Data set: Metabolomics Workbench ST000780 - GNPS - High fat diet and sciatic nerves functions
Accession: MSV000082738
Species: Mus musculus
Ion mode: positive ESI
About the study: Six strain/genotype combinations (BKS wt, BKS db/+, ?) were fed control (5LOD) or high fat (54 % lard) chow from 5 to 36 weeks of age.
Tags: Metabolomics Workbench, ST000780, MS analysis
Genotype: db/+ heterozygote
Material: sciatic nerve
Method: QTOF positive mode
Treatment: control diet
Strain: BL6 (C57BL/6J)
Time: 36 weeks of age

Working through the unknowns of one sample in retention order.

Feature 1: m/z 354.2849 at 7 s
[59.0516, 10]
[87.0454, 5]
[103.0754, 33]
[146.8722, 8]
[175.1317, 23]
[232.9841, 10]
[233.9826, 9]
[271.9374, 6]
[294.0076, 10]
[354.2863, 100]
Unknown.

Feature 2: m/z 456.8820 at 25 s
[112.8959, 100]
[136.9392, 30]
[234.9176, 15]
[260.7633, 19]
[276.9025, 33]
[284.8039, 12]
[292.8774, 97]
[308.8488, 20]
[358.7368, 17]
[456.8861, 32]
Reads as inorganic or metal-containing ion.

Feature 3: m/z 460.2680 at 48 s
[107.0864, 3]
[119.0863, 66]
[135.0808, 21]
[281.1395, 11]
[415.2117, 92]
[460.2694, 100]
Best ion formula, uncertain: C26H38NO6+.
Peak formulas, by exact mass: m/z 460.2694 precursor; m/z 415.2117 C24H31O6+ (C2H7N lost); m/z 281.1395 C15H21O5+; m/z 135.0808 C9H11O+; m/z 119.0863 C9H11+

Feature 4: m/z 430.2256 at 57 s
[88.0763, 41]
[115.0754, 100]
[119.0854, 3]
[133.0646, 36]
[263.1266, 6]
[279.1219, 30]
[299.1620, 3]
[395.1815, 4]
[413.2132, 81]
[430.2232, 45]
Best ion formula, uncertain: C21H36NO6S+. The call may need more than this one scan.
Peak formulas, by exact mass: m/z 430.2232 precursor; m/z 279.1219 C15H19O5+; m/z 263.1266 C15H19O4+; m/z 133.0646 C9H9O+; m/z 115.0754 C6H11O2+; m/z 88.0763 C4H10NO+

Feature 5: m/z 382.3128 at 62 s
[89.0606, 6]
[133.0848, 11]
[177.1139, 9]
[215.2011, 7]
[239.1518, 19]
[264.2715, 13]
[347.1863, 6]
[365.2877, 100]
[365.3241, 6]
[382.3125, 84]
Neutral losses: NH3 to 365.2877. Low-mass fragments fit 89.0606 C4H9O2+.

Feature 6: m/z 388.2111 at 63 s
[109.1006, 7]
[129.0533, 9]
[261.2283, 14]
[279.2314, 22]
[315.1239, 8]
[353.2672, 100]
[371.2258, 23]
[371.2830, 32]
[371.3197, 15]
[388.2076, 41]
Best ion formula, uncertain: C22H30NO5+. The call may need more than this one scan. Much of the strong signal is not assigned to this ion.

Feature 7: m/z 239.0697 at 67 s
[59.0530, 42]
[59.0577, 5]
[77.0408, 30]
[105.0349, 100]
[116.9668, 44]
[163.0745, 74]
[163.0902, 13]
Best ion formula, uncertain: C15H11O3+. The call may need more than this one scan.

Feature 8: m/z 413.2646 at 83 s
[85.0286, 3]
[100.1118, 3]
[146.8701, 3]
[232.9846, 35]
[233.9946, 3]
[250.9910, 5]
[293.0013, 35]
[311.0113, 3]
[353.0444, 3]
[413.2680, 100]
Best ion formula, uncertain: C24H38NaO4+.

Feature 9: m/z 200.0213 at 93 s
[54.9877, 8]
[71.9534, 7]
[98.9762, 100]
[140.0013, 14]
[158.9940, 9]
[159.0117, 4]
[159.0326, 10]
Reads as calcium adduct ion (CaC6H10NO4+).

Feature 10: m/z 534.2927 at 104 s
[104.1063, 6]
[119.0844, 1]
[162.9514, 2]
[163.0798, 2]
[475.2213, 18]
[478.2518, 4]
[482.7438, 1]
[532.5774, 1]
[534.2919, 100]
Neutral losses: C3H9N to 475.2213. Low-mass fragments fit 104.1063 C5H14NO+.

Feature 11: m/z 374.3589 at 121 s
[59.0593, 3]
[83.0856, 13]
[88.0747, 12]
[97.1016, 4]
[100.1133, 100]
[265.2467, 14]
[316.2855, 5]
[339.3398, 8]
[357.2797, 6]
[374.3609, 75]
Low-mass fragments fit 100.1133 C6H14N+, 83.0856 C6H11+.

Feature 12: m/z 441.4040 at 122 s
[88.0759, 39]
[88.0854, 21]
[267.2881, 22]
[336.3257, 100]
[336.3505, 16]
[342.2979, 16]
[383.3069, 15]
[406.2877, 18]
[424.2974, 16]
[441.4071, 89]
Best ion formula, uncertain: C26H53N2O3+.

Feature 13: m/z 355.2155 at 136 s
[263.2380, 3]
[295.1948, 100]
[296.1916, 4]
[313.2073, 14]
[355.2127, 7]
Neutral losses: C2H2O to 313.2073, C2H4O2 to 295.1948.

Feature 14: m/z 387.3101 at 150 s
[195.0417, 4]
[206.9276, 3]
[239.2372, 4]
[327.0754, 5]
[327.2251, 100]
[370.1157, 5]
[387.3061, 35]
Best ion formula, uncertain: C22H43O5+. Another ion of the same compound would help confirm this. Much of the strong signal is not assigned to this ion.

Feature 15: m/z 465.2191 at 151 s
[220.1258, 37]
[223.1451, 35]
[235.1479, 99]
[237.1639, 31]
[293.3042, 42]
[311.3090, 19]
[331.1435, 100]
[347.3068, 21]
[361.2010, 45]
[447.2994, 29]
Formula candidates: C27H33N2O3S+, score 0.11.
